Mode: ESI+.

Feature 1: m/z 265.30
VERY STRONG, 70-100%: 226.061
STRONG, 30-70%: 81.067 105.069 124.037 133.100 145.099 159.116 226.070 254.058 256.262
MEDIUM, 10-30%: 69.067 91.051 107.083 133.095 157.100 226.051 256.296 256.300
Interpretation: No confident match or formula. It comes off at 14.7 min.

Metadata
Source given for the study: Water
Method: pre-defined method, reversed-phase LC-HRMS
Material: river water passive sampler extract
Tags: Network
